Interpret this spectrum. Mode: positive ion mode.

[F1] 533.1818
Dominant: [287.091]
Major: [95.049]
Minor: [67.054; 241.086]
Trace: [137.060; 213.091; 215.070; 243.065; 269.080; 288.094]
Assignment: Best ion formula, uncertain: C30H29O9+. This ion alone may not settle the call. Confidence 0.71. Retention time: 342 s.
Annotated peaks: m/z 67.054 C5H7+ | m/z 95.049 C6H7O+ | m/z 137.060 C8H9O2+ | m/z 213.091 C14H13O2+ | m/z 215.070 C13H11O3+ | m/z 241.086 C15H13O3+ | m/z 243.065 C14H11O4+ | m/z 269.080 C16H13O4+ | m/z 287.091 C16H15O5+

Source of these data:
Study organism: Alternaria
MS platform: Q Exactive
Study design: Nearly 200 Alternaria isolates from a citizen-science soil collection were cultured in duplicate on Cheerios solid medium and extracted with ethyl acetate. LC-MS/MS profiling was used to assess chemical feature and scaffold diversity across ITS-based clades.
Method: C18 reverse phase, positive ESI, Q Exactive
Material: fungal culture extract
Extract: ethyl acetate
Time: 3 weeks
Study: Chemical and Genetic Fungal Diversity
Keywords: LCMS, ALTERNARIA
Repository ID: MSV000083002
